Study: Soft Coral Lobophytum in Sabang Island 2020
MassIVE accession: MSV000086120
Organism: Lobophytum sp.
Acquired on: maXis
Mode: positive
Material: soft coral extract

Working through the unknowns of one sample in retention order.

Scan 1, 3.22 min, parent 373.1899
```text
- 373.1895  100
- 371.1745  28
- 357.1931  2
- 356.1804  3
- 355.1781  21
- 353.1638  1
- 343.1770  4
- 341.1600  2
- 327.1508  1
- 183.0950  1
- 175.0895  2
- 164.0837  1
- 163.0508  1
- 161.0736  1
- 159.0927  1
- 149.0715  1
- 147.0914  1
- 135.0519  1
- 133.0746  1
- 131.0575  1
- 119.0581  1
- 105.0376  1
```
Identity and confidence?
Losses from the precursor: H2O to 355.1781. Tentative formulas, best first: C15H33O8S+ (score 0.11, explains 42%).

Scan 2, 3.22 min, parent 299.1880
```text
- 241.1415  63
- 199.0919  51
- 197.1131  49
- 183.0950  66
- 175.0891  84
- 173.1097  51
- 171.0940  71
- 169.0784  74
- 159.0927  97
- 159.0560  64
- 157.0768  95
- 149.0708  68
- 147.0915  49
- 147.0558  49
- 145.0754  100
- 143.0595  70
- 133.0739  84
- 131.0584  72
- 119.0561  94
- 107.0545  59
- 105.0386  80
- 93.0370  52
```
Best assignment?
Unknown.

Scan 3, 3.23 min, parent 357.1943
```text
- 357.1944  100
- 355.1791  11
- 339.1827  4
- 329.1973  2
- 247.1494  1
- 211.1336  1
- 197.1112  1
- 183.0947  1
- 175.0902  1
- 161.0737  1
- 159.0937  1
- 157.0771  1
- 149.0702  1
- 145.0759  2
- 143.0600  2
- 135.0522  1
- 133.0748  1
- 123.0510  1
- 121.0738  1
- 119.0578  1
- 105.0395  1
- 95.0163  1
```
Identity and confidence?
Losses from the precursor: H2O to 339.1827. Tentative formulas, best first: C17H30N2O4P+ (score 0.85, explains 53%). Top candidate: [M+H]+ of C17H29N2O4P. Assuming C17H30N2O4P+: assigned ions: 339.1827 C17H28N2O3P+, 149.0702 C8H9N2O+, 145.0759 C9H9N2+, 143.0600 C9H7N2+.

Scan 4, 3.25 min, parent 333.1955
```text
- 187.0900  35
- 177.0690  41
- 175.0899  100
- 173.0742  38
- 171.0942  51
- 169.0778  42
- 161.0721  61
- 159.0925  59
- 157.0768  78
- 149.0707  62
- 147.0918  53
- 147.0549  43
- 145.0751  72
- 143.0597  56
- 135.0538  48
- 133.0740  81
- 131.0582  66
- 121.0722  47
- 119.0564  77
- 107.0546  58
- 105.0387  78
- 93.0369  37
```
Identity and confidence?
By mass alone: 147.0549 C8H7N2O+.

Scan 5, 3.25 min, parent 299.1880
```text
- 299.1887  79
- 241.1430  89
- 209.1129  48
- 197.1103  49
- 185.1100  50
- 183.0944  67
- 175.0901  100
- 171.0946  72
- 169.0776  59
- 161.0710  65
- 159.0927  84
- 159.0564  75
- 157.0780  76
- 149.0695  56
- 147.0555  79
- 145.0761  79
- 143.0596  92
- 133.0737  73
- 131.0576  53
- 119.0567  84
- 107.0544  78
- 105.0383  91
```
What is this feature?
By mass alone: 145.0761 C9H9N2+.

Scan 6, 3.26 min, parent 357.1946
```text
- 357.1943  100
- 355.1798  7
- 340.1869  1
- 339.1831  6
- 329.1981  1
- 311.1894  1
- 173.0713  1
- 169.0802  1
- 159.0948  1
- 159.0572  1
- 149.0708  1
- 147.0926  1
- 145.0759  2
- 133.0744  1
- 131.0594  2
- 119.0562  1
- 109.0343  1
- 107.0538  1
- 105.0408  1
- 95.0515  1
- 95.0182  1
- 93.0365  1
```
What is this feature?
Losses from the precursor: H2O to 339.1831, CO to 329.1981, CH2O2 to 311.1894. By mass alone: 145.0759 C9H9N2+.

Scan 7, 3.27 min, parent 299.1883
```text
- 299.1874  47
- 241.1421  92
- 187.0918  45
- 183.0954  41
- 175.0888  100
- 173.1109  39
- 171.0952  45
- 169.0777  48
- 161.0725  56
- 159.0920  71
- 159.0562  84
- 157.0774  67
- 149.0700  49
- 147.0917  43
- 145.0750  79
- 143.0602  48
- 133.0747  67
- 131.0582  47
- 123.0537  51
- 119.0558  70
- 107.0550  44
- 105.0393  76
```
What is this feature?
By mass alone: 143.0602 C9H7N2+.

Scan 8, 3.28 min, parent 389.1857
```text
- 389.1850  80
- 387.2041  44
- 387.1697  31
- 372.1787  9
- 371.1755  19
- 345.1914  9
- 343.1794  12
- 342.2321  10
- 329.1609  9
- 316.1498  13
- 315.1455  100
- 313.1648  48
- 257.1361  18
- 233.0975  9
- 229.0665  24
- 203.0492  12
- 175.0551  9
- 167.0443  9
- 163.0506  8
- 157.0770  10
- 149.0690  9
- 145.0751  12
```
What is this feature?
Losses from the precursor: H2O to 371.1755, CH2O2 to 343.1794.

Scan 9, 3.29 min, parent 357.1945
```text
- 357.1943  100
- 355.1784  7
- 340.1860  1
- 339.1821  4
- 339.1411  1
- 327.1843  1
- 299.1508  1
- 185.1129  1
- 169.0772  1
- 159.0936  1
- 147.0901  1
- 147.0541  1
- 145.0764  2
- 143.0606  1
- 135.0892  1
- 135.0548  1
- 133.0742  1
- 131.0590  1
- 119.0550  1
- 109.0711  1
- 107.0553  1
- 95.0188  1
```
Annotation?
Losses from the precursor: CH2O to 327.1843. By mass alone: 145.0764 C9H9N2+, 143.0606 C9H7N2+.

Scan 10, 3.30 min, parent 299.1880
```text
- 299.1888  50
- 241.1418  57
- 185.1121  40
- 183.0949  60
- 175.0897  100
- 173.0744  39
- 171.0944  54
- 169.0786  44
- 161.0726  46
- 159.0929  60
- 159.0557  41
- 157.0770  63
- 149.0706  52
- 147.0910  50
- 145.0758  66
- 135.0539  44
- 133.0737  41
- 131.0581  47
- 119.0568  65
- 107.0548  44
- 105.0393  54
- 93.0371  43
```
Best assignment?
By mass alone: 149.0706 C8H9N2O+, 145.0758 C9H9N2+.

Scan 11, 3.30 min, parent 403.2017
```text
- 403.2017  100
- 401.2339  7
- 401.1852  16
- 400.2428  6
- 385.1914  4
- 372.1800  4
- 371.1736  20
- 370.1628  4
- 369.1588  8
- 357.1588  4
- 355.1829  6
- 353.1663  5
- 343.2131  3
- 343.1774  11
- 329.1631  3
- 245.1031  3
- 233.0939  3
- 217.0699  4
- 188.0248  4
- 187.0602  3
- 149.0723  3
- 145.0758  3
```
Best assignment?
Losses from the precursor: H2O to 385.1914, CH4O to 371.1736, C2H6O to 357.1588. By mass alone: 145.0758 C9H9N2+.

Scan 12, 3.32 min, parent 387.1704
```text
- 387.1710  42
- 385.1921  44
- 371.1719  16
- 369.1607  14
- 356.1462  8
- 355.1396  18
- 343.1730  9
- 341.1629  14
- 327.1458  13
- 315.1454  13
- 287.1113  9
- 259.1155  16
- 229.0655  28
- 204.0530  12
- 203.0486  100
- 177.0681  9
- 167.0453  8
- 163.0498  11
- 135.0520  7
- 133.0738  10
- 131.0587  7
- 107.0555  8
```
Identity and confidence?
By mass alone: 163.0498 C8H7N2O2+.

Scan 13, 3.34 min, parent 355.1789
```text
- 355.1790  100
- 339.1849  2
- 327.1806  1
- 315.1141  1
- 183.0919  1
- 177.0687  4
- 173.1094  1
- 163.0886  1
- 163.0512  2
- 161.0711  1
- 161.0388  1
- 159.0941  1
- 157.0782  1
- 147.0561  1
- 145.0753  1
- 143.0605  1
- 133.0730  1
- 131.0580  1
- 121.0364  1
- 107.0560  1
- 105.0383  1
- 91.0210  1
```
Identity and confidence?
By mass alone: 143.0605 C9H7N2+.

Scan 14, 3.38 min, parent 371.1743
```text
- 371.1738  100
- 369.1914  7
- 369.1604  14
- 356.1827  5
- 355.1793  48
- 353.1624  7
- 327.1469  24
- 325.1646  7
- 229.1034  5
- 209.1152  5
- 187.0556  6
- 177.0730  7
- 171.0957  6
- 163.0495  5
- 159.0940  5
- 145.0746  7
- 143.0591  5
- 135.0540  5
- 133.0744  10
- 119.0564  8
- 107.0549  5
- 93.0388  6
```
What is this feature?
Losses from the precursor: H2O to 353.1624.

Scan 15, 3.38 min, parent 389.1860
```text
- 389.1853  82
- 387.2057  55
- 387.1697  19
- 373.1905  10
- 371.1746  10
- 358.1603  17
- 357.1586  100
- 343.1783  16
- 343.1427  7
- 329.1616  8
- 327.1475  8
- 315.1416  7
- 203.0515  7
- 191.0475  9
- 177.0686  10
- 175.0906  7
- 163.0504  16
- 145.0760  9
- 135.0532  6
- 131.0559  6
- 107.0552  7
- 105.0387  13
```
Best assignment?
Losses from the precursor: H2O to 371.1746, CH4O to 357.1586. By mass alone: 145.0760 C9H9N2+.

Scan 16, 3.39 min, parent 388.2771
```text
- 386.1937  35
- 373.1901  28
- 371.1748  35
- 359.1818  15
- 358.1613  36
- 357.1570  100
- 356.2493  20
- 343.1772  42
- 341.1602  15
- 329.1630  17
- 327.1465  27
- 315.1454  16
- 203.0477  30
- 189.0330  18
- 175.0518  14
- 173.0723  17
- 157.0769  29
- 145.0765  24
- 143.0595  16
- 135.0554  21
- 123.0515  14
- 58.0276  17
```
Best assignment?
Losses from the precursor: CH4O to 356.2493. By mass alone: 145.0765 C9H9N2+.

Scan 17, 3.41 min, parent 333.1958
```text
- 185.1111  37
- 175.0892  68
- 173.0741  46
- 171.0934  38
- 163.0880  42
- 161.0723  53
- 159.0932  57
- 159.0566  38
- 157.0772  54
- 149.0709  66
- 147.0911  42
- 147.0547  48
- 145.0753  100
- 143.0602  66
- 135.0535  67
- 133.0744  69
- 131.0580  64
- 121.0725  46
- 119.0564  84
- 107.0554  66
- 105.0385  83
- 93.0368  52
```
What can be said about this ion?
By mass alone: 143.0602 C9H7N2+.

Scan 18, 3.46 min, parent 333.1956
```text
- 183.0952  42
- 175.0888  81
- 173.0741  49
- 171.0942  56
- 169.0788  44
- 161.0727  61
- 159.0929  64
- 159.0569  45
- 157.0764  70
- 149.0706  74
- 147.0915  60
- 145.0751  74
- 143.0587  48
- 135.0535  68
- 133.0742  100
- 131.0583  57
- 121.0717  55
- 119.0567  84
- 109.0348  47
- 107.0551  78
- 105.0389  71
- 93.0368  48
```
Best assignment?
By mass alone: 157.0764 C10H9N2+, 149.0706 C8H9N2O+.

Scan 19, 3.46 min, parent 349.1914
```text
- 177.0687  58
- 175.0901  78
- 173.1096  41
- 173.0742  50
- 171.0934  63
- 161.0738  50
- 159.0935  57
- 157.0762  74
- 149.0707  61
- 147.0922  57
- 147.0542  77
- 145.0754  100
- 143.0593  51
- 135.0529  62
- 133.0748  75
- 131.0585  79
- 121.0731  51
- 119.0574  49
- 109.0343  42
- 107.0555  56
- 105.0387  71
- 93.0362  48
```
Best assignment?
By mass alone: 157.0762 C10H9N2+.

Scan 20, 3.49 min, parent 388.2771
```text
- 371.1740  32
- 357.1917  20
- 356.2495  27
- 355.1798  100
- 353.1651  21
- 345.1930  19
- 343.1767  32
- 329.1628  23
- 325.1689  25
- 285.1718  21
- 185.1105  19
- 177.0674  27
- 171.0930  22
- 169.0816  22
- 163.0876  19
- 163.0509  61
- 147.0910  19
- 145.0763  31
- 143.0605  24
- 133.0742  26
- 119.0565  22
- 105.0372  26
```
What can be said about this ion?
Losses from the precursor: CH4O to 356.2495. By mass alone: 145.0763 C9H9N2+, 143.0605 C9H7N2+.

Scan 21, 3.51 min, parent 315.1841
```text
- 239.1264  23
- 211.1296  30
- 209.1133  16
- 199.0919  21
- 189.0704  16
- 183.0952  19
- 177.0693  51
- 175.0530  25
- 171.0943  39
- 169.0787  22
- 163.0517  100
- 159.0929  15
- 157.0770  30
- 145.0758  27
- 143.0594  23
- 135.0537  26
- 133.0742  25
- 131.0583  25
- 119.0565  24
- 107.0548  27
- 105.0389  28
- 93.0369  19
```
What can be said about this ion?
By mass alone: 145.0758 C9H9N2+.

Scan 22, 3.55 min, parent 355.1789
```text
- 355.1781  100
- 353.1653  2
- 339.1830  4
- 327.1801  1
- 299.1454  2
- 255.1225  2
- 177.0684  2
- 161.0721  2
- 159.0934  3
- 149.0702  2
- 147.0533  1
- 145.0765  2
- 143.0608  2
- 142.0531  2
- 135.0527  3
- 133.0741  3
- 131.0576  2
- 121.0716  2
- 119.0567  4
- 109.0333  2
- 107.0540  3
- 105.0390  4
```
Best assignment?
By mass alone: 145.0765 C9H9N2+, 143.0608 C9H7N2+.
